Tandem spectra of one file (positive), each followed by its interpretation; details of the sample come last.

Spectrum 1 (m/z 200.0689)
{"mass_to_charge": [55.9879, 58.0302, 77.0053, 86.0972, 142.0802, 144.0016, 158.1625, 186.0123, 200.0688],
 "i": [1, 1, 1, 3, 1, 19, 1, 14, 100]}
The ion is C10H11NNaO2+. This ion alone may not settle the call. RT 419 s.

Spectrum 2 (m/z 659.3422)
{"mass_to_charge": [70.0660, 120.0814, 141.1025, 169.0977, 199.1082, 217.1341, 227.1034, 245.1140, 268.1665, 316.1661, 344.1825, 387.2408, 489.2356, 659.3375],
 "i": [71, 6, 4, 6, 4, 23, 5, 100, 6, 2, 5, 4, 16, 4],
 "ion": ["C4H8N+", "C8H10N+", "C7H13N2O+", "C8H13N2O2+", "", "C13H17N2O+", "C10H15N2O4+", "C10H17N2O5+", "C13H22N3O3+", "", "C15H26N3O6+", "C21H31N4O3+", "C24H33N4O7+", "C32H47N6O9+ (precursor)"]}
Tentatively CC(NC(=O)C(N)C(C)C)C(=O)N1CCCC1C(=O)NC(Cc1ccccc1)C(=O)N1CCCC1C(=O)NC(CCC(=O)O)C(=O)O or a related isomer (C32H46N6O9, [M+H]+). Likely class: Carboxylic acids and derivatives. (p = 0.53). RT 420 s.
Ranked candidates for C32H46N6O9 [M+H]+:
  CC(NC(=O)C(N)C(C)C)C(=O)N1CCCC1C(=O)NC(Cc1ccccc1)C(=O)N1CCCC1C(=O)NC(CCC(=O)O)C(=O)O 0.43
  not listed 0.57

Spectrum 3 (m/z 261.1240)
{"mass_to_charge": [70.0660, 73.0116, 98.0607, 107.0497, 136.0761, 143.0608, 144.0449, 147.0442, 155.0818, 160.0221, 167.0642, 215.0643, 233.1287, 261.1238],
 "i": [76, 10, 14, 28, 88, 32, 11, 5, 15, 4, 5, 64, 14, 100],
 "ion": ["C4H8N+", "", "C5H8NO+", "C7H7O+", "C8H10NO+", "C9H7N2+", "C9H6NO+", "C9H7O2+", "C7H11N2O2+", "", "", "", "C13H17N2O2+", "C14H17N2O3+ (precursor)"]}
[M+H]+ of C14H16N2O3; probably cyclo(tyrosyl-prolyl), O=C1NC(Cc2ccc(O)cc2)C(=O)N2CCCC12 or a near isomer. Likely class: Carboxylic acids and derivatives. (p = 0.73). RT 420 s.
Ranked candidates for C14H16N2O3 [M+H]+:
  cyclo(tyrosyl-prolyl), O=C1NC(Cc2ccc(O)cc2)C(=O)N2CCCC12 0.73
  not listed 0.27

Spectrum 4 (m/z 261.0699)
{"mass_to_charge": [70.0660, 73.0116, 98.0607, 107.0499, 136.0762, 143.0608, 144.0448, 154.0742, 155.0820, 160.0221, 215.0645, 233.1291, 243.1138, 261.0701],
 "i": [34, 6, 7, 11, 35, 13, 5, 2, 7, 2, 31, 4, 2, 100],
 "ion": ["C4H8N+", "C3H5S+", "C5H8NO+", "C7H7O+", "C8H10NO+", "C9H7N2+", "C9H6NO+", "", "", "C9H6NS+", "C12H11N2S+", "", "", "C13H13N2O2S+ (precursor)"]}
Ion C13H13N2O2S+, likely [M+H]+ of C13H12N2O2S; structure open. (p = 0.77). RT 421 s.

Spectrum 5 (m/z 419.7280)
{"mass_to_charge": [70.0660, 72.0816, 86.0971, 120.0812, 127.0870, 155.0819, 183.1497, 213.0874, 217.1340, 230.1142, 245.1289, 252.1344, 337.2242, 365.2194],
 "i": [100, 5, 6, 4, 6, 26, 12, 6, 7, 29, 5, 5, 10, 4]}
Fragments with one fitting formula: 155.0819 C7H11N2O2+, 127.0870 C6H11N2O+, 86.0971 C5H12N+. RT 424 s.

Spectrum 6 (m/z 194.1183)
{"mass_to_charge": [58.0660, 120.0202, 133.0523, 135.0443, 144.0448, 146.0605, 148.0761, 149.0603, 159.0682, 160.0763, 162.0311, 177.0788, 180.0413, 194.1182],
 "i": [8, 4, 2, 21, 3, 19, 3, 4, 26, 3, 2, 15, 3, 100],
 "ion": ["C3H8N+", "C7H4O2+•", "", "C8H7O2+", "", "C9H8NO+", "C9H10NO+", "C9H9O2+", "", "C10H10NO+", "", "", "", "C11H16NO2+ (precursor)"]}
Best ion formula, uncertain: C11H16NO2+. (p = 0.73). RT 425 s.

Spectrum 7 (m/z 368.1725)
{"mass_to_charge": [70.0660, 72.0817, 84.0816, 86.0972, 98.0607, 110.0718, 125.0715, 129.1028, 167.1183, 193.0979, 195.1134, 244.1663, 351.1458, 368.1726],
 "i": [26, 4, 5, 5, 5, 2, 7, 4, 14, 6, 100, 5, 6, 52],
 "ion": ["C4H8N+", "", "C5H10N+", "C5H12N+", "C5H8NO+", "", "C6H9N2O+", "", "C9H15N2O+", "C10H13N2O2+", "C10H15N2O2+", "", "C19H19N4O3+", "C19H22N5O3+ (precursor)"]}
Best ion formula, uncertain: C19H22N5O3+. (p = 0.64). RT 430 s.

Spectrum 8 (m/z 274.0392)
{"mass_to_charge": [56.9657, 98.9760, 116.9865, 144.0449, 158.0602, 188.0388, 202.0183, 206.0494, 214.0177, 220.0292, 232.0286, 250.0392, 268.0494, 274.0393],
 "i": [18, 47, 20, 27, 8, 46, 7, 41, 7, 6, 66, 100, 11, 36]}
Likely calcium adduct ion: CaC12H12NO4+. (p = 0.85). RT 436 s.

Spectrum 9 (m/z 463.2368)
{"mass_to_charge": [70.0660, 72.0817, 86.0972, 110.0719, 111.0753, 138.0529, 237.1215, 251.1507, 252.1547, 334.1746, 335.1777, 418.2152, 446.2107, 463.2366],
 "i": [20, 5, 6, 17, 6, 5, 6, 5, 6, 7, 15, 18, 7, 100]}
Ion C20H33N5NaO6+, likely [M+Na]+ of C20H33N5O6; structure open. What was isolated is the M+1 isotope of that ion. (p = 0.82). RT 442 s.

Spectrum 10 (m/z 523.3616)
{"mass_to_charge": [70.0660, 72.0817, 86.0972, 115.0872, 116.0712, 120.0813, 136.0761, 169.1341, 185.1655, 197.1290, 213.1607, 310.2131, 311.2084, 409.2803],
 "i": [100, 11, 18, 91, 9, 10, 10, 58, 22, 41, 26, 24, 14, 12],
 "ion": ["C4H8N+", "C4H10N+", "C5H12N+", "C5H11N2O+", "C5H10NO2+", "C8H10N+", "C8H10NO+", "C9H17N2O+", "C10H21N2O+", "C10H17N2O2+", "C11H21N2O2+", "C16H28N3O3+", "C15H27N4O3+", ""]}
Best ion formula, uncertain: C26H47N6O5+. Likely class: Carboxylic acids and derivatives. (p = 0.77). RT 443 s.

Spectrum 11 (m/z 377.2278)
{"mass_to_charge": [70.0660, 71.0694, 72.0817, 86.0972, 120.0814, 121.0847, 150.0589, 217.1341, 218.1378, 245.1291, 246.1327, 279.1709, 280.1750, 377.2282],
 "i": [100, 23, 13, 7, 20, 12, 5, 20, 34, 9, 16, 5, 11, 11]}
Fragments with one fitting formula: 120.0814 C8H10N+, 86.0972 C5H12N+. RT 448 s.

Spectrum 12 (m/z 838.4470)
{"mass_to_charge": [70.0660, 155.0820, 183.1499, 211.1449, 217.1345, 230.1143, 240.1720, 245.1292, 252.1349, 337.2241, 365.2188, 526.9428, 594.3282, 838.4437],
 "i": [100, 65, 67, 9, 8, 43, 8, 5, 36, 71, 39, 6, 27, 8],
 "ion": ["C4H8N+", "C7H11N2O2+", "C10H19N2O+", "C11H19N2O2+", "C13H17N2O+", "C9H16N3O4+", "C12H22N3O2+", "C14H17N2O2+", "C12H18N3O3+", "", "", "", "", "C41H60N9O10+ (precursor)"]}
Tentatively CCC(C)C(NC(=O)C1CCCN1C(=O)CNC(=O)C1CCCN1C(=O)C(Cc1ccccc1)NC(=O)C1CCCN1)C(=O)N1CCCC1C(=O)NC(CC(N)=O)C(=O)O or a related isomer (C41H59N9O10, [M+H]+). Likely class: Peptidomimetics. (p = 0.51). RT 448 s.
Ranked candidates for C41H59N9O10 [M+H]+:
  CCC(C)C(NC(=O)C1CCCN1C(=O)CNC(=O)C1CCCN1C(=O)C(Cc1ccccc1)NC(=O)C1CCCN1)C(=O)N1CCCC1C(=O)NC(CC(N)=O)C(=O)O 0.42
  CC(C)CC(NC(=O)C1CCCN1C(=O)CNC(=O)C1CCCN1C(=O)C(Cc1ccccc1)NC(=O)C1CCCN1)C(=O)N1CCCC1C(=O)NC(CC(N)=O)C(=O)O (in silico) 0.03
  not listed 0.55

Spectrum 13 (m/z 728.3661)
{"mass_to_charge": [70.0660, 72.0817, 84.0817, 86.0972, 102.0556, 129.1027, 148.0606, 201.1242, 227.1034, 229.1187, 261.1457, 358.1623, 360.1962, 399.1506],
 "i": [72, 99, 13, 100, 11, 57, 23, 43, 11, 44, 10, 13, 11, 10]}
Fragments with one fitting formula: 129.1027 C6H13N2O+, 102.0556 C4H8NO2+, 86.0972 C5H12N+. RT 457 s.

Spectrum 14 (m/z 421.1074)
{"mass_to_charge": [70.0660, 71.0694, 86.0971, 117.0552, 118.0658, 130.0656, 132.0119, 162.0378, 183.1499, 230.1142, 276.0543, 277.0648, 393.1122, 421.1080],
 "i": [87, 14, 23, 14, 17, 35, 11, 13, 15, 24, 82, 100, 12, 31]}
Precursor loses CO to 393.1122. Fragments with one fitting formula: 130.0656 C9H8N+, 118.0658 C8H8N+, 117.0552 C5H9O3+, 86.0971 C5H12N+. RT 462 s.

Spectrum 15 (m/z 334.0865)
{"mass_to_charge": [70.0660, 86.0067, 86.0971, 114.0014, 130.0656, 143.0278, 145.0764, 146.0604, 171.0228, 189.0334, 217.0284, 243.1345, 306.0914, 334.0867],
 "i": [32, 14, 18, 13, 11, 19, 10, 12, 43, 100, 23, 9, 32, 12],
 "ion": ["C4H8N+", "C3H4NS+", "", "C4H4NOS+", "C9H8N+", "C5H7N2OS+", "C9H9N2+", "C9H8NO+", "", "", "C7H9N2O4S+", "", "C14H16N3O3S+", "C15H16N3O4S+ (precursor)"]}
Ion C15H16N3O4S+, likely [M+H]+ of C15H15N3O4S; structure open. Likely class: Carboxylic acids and derivatives. (p = 0.85). RT 494 s.
Ranked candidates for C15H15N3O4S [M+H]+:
  O=C(O)CNC(=O)C1CSC(c2c[nH]c3ccccc23)C(=O)N1 (in silico) 0.15
  O=CN1C(C(=O)NCC(=O)O)CSC1c1c[nH]c2ccccc12 (in silico) 0.03
  not listed 0.82

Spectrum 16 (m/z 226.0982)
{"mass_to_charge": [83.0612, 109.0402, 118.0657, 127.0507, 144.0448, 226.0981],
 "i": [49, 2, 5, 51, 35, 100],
 "ion": ["C4H7N2+", "", "C8H8N+", "", "C9H6NO+", "C13H12N3O+ (precursor)"]}
Ion C13H12N3O+, likely [M+H]+ of C13H11N3O; structure open. Likely class: Indoles and derivatives. (p = 0.97). RT 496 s.
Ranked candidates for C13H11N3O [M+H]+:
  1H-indol-3-yl-(1-methylimidazol-2-yl)methanone, Cn1ccnc1C(=O)c1c[nH]c2ccccc12 0.15
  Cc1c[nH]c(C(=O)c2c[nH]c3ccccc23)n1 (in silico) 0.03
  not listed 0.82

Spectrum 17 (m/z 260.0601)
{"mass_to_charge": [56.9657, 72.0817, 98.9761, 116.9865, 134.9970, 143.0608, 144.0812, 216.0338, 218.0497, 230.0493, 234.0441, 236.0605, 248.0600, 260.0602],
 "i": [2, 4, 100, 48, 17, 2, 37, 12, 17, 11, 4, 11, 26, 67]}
Precursor loses CH2O to 230.0493, C2H2O to 218.0497. Fragments with one fitting formula: 144.0812 C10H10N+. RT 498 s.

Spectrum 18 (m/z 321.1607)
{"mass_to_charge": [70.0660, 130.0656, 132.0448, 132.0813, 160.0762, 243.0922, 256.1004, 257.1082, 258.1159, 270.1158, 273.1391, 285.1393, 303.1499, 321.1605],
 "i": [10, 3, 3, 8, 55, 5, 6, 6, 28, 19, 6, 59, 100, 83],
 "ion": ["C4H8N+", "", "", "C9H10N+", "C10H10NO+", "C17H11N2+", "", "C18H13N2+", "C18H14N2+•", "C19H14N2+•", "C19H17N2+", "C20H17N2+", "C20H19N2O+", "C20H21N2O2+ (precursor)"]}
[M+H]+ of C20H20N2O2; best candidate, uncertain: OCCc1c(-c2[nH]c3ccccc3c2CCO)[nH]c2ccccc12. Likely class: Indoles and derivatives. (p = 0.52). RT 502 s.
Ranked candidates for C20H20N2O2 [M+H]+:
  OCCc1c(-c2[nH]c3ccccc3c2CCO)[nH]c2ccccc12 0.52
  CC(O)(c1[nH]c2ccccc2c1CCO)c1c[nH]c2ccccc12 (in silico) 0.03
  not listed 0.45

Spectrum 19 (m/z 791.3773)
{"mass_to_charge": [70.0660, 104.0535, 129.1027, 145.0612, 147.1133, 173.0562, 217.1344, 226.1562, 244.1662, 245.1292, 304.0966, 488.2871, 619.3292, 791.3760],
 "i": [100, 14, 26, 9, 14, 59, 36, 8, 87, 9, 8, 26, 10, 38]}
Fragments with one fitting formula: 173.0562 C6H9N2O4+, 147.1133 C6H15N2O2+, 145.0612 C5H9N2O3+, 129.1027 C6H13N2O+. RT 506 s.

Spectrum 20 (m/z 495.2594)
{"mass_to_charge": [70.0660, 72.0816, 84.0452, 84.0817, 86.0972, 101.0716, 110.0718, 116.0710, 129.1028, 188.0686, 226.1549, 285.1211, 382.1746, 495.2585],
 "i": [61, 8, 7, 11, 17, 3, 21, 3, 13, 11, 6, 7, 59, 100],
 "ion": ["C4H8N+", "C4H10N+", "C4H6NO+", "C5H10N+", "C5H12N+", "C4H9N2O+", "C5H8N3+", "C5H10NO2+", "C6H13N2O+", "C9H11NNaO2+", "", "", "C19H25N3NaO4+", "C25H36N4NaO5+ (precursor)"]}
Ion C25H36N4NaO5+, likely [M+Na]+ of C25H36N4O5; structure open. This ion alone may not settle the call. (p = 0.83). RT 522 s.

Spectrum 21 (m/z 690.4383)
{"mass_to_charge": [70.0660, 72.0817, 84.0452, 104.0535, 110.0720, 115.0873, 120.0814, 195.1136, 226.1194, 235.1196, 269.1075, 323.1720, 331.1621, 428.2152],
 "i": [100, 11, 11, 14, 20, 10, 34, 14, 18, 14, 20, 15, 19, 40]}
Best ion formula, uncertain: C34H57N8O7+. What was isolated is the M+1 isotope of that ion. (p = 0.52). RT 540 s.

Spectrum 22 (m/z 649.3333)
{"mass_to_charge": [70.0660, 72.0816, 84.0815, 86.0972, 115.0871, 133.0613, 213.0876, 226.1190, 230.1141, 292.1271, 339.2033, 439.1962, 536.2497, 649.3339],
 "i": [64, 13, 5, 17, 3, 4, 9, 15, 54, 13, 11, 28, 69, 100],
 "ion": ["C4H8N+", "C4H10N+", "C5H10N+", "C5H12N+", "C5H11N2O+", "C4H9N2O3+", "", "C10H16N3O3+", "C9H16N3O4+", "", "C16H27N4O4+", "", "C26H35N5NaO6+", "C32H46N6NaO7+ (precursor)"]}
Tentatively Isoleucine, L-prolyl-phenylalanyl-prolylglycyl-prolyl-, CCC(C)C(NC(=O)C1CCCN1C(=O)CNC(=O)C1CCCN1C(=O)C(Cc1ccccc1)NC(=O)C1CCCN1)C(=O)O or a related isomer (C32H46N6O7, [M+Na]+). Likely class: Polypeptides. This ion alone may not settle the call. (p = 0.64). RT 540 s.

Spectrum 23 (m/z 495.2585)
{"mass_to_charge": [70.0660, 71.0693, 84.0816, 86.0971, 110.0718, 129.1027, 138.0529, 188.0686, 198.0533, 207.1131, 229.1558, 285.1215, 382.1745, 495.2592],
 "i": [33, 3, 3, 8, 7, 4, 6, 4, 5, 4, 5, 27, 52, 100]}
Fragments with one fitting formula: 129.1027 C6H13N2O+, 110.0718 C5H8N3+, 86.0971 C5H12N+. RT 544 s.

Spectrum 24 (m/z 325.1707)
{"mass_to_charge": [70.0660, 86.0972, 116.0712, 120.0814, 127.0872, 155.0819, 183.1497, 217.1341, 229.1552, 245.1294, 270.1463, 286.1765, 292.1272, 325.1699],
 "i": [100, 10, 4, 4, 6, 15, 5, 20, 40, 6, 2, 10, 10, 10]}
Fragments with one fitting formula: 155.0819 C7H11N2O2+, 127.0872 C6H11N2O+, 86.0972 C5H12N+. RT 550 s.

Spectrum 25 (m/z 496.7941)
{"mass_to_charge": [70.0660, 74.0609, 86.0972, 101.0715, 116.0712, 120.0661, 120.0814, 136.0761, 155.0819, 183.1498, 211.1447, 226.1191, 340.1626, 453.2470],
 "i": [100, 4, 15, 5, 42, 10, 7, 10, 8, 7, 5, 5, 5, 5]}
Fragments with one fitting formula: 155.0819 C7H11N2O2+, 136.0761 C8H10NO+, 120.0814 C8H10N+, 120.0661 C4H10NO3+, 116.0712 C5H10NO2+, 101.0715 C4H9N2O+, 86.0972 C5H12N+. RT 555 s.

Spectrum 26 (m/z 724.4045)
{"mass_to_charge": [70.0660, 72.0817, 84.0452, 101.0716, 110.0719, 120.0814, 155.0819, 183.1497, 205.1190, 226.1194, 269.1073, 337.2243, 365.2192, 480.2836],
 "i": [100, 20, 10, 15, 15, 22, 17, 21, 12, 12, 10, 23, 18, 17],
 "ion": ["C4H8N+", "C4H10N+", "C4H6NO+", "C4H9N2O+", "C5H8N3+", "C8H10N+", "C7H11N2O2+", "C10H19N2O+", "C8H17N2O4+", "C10H16N3O3+", "C19H13N2+", "", "", "C23H38N5O6+"]}
Ion C37H54N7O8+, likely [M+H]+ of C37H53N7O8; structure open. Likely class: Polypeptides. A better scan would help confirm this. (p = 0.89). RT 576 s.

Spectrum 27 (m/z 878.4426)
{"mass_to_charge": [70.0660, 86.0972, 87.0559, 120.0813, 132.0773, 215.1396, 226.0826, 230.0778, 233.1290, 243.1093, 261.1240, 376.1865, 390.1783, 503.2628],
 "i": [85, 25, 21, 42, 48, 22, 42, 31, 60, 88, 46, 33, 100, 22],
 "ion": ["C4H8N+", "C5H12N+", "C3H7N2O+", "C8H10N+", "C4H10N3O2+", "C10H19N2O3+", "C9H12N3O4+", "C8H12N3O5+", "C13H17N2O2+", "", "C14H17N2O3+", "", "", ""]}
Ion C43H60N9O11+, likely [M+H]+ of C43H59N9O11; structure open. (p = 0.79). RT 590 s.

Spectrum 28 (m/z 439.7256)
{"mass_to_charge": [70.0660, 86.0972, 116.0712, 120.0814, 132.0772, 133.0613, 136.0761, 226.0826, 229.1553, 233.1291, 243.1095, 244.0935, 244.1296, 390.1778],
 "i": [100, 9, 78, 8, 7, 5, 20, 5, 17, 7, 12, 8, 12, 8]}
Fragments with one fitting formula: 136.0761 C8H10NO+, 120.0814 C8H10N+, 116.0712 C5H10NO2+, 86.0972 C5H12N+. RT 590 s.

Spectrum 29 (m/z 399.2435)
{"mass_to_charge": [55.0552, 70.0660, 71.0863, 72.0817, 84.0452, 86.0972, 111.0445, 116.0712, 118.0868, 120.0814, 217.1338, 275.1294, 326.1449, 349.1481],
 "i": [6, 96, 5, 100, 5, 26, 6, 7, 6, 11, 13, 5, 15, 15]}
Fragments with one fitting formula: 120.0814 C8H10N+, 118.0868 C5H12NO2+, 116.0712 C5H10NO2+, 111.0445 C6H7O2+, 86.0972 C5H12N+, 84.0452 C4H6NO+. RT 591 s.

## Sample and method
Organism: Erwinia endophytica
MS platform: Q Exactive
Preparation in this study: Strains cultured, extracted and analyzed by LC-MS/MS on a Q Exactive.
Strain: BSTT30
Study: Tiny Earth JGI strains Batch 1
Keywords: Tiny Earth, JGI, Antibiotic Discovery
Repository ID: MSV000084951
